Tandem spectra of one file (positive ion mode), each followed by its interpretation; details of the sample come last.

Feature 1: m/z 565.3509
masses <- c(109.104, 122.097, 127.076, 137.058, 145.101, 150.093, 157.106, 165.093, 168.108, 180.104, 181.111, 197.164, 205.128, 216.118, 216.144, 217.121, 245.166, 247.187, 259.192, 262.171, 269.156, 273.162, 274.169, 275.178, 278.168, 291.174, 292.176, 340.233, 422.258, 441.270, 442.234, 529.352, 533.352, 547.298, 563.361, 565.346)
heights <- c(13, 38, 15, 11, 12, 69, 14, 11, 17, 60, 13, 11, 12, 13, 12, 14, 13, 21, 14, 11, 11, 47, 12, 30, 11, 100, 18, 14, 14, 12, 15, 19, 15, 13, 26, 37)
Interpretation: By mass alone: 145.101 C11H13+, 127.076 C7H11O2+, 122.097 C8H12N+. RT = 7.4 min

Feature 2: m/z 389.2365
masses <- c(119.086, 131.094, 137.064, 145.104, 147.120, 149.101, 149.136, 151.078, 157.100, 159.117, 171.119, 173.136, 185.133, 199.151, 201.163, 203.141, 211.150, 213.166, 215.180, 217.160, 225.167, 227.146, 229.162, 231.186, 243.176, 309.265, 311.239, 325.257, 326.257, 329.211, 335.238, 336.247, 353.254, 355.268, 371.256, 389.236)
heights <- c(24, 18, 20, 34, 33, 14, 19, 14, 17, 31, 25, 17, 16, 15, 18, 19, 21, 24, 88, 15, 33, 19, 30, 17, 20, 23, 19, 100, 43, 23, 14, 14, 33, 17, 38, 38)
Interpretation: By mass alone: 159.117 C12H15+, 119.086 C9H11+. RT = 7.8 min

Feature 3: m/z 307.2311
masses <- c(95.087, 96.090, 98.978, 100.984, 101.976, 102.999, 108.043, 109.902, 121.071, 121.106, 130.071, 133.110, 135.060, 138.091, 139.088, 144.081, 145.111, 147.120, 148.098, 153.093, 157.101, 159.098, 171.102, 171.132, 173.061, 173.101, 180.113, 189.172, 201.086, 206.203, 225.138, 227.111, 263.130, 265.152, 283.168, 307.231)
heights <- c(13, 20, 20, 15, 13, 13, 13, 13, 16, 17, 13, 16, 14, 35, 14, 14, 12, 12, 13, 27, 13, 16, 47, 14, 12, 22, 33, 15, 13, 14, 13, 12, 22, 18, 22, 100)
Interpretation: No confident match or formula. RT = 8.0 min

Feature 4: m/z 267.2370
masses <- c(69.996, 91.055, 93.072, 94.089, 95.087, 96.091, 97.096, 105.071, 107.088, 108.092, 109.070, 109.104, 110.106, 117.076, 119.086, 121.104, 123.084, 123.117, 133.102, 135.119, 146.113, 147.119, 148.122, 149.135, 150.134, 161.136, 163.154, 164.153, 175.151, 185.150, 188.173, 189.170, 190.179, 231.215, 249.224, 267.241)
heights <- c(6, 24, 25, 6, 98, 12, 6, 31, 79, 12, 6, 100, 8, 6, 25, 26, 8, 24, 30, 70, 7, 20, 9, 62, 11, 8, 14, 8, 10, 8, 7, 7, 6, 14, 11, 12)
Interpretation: Neutral losses: 2 H2O to 231.215. By mass alone: 163.154 C6H19N4O+. RT = 8.1 min

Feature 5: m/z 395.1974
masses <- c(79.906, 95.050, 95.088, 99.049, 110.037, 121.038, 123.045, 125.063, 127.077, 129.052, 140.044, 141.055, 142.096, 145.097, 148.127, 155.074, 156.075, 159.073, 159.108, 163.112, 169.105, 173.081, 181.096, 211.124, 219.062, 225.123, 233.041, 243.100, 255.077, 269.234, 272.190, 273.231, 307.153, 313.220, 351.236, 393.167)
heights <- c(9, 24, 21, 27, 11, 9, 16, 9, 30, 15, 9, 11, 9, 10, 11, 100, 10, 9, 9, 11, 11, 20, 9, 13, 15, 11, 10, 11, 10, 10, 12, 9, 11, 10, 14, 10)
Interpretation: By mass alone: 140.044 C5H6N3O2+, 123.045 C7H7O2+, 95.050 C6H7O+. RT = 8.2 min

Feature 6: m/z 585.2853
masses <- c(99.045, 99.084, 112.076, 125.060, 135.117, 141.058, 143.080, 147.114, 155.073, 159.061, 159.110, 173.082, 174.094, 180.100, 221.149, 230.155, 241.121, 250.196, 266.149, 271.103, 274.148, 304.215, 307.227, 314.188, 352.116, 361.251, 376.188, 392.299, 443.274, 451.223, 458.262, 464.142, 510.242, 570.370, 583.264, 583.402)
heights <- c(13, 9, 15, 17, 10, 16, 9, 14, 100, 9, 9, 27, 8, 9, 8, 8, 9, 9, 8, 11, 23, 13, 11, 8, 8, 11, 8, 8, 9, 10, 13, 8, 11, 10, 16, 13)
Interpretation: By mass alone: 135.117 C10H15+, 125.060 C7H9O2+, 99.045 C5H7O2+. RT = 8.2 min

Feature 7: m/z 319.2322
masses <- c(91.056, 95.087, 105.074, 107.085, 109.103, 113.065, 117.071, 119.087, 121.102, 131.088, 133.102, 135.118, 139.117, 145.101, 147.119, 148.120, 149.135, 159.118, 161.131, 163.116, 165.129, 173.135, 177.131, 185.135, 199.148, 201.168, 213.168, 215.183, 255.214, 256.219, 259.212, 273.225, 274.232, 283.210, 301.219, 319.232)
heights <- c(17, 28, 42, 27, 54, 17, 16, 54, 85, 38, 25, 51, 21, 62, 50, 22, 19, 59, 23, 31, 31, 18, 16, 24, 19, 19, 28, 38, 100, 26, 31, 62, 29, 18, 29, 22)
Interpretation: Neutral losses: 2 H2O to 283.210, CH2O2 to 273.225, C2H4O2 to 259.212. By mass alone: 107.085 C8H11+. RT = 8.3 min

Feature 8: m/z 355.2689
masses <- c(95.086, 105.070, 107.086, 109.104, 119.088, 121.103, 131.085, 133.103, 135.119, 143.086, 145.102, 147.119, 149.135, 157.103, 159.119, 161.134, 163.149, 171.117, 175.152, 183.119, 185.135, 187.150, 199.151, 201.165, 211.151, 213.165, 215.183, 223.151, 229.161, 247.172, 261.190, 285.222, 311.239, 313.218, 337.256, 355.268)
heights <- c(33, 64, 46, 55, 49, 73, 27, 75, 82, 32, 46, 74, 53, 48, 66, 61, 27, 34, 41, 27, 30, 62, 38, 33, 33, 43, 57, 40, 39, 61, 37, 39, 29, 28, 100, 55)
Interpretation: Neutral losses: H2O to 337.256. By mass alone: 163.149 C12H19+, 145.102 C11H13+, 143.086 C11H11+, 107.086 C8H11+, 105.070 C8H9+, 95.086 C7H11+. RT = 8.5 min

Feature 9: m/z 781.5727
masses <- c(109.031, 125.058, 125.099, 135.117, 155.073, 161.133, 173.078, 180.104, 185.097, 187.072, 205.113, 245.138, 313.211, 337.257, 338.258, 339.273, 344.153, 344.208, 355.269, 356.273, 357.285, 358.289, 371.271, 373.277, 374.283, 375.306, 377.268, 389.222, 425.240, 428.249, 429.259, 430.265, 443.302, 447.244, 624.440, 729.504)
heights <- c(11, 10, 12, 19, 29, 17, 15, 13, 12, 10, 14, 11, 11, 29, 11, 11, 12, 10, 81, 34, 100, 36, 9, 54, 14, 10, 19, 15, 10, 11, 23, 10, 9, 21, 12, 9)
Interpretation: By mass alone: 161.133 C12H17+, 135.117 C10H15+. RT = 8.5 min

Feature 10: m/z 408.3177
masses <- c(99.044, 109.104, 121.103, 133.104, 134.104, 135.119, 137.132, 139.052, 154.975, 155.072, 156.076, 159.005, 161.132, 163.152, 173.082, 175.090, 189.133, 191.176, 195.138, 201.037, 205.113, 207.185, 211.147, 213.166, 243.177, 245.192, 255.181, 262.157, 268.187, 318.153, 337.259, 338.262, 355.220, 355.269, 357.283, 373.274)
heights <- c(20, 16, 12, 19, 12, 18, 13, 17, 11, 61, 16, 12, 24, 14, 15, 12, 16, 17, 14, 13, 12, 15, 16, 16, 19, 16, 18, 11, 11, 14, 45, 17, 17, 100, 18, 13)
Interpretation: By mass alone: 161.132 C12H17+, 137.132 C10H17+. RT = 8.5 min

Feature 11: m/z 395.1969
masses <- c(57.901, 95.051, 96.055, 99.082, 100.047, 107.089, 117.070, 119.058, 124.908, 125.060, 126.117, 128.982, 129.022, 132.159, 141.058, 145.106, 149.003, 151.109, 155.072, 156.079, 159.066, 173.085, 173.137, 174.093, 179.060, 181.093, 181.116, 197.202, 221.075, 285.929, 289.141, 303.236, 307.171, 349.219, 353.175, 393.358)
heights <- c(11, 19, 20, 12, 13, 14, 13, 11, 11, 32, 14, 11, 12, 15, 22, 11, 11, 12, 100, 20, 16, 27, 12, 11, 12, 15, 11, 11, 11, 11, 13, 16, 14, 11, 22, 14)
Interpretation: By mass alone: 125.060 C7H9O2+, 117.070 C9H9+. RT = 8.7 min

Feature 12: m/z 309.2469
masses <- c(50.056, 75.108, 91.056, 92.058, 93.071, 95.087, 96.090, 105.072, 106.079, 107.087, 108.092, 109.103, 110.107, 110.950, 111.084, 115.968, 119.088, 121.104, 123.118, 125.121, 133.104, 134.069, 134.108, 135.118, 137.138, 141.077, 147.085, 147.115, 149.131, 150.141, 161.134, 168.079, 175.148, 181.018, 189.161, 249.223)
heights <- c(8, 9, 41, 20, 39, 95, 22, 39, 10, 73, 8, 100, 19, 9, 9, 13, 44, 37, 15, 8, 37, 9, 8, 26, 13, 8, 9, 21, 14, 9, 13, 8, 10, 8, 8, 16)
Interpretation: By mass alone: 93.071 C7H9+. RT = 8.9 min

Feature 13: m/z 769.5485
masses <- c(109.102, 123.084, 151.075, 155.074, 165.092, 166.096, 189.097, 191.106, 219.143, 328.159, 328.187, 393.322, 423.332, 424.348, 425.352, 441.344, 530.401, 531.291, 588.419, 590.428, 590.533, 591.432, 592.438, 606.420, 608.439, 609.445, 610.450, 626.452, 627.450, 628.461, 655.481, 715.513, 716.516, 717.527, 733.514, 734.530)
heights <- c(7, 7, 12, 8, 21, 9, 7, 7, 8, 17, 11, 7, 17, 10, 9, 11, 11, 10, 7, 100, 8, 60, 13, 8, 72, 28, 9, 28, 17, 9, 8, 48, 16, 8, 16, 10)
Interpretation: Neutral losses: 3 H2O to 715.513. By mass alone: 109.102 C8H13+. RT = 9.0 min

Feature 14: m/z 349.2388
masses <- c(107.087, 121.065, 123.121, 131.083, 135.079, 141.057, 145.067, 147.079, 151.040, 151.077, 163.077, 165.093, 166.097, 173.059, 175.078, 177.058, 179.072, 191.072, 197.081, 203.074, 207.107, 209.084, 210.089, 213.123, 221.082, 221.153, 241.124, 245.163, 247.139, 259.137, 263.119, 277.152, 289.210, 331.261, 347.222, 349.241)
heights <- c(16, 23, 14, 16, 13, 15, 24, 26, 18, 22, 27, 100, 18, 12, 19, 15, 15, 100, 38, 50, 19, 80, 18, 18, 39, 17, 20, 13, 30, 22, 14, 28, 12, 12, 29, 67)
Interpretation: Ranked ion formulas (unconfirmed): C18H37O4S+ 0.09. RT = 9.1 min

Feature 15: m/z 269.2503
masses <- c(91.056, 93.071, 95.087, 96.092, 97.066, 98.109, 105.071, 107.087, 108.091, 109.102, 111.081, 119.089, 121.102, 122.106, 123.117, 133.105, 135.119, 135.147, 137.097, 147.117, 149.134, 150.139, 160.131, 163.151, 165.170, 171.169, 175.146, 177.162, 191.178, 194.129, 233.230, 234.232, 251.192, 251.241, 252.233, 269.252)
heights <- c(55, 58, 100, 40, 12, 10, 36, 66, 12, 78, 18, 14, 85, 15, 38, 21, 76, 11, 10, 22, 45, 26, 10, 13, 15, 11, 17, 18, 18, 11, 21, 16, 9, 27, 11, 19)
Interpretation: Neutral losses: 2 H2O to 233.230. RT = 9.1 min

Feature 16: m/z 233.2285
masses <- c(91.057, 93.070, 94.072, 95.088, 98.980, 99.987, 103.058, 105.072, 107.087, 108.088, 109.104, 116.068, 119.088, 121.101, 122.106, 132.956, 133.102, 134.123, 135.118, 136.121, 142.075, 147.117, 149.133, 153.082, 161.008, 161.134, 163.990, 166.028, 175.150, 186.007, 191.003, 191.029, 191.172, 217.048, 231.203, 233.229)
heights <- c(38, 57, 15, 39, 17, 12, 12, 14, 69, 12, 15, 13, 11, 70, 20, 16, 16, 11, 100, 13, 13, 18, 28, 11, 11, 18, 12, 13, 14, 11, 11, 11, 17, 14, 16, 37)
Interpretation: By mass alone: 147.117 C11H15+, 133.102 C10H13+, 93.070 C7H9+. RT = 9.1 min

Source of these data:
The study covers: Homo sapiens, Rattus norvegicus
MS platform: maXis
Preparation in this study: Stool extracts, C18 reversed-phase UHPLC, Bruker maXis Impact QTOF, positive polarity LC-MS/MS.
Material: stool
Method: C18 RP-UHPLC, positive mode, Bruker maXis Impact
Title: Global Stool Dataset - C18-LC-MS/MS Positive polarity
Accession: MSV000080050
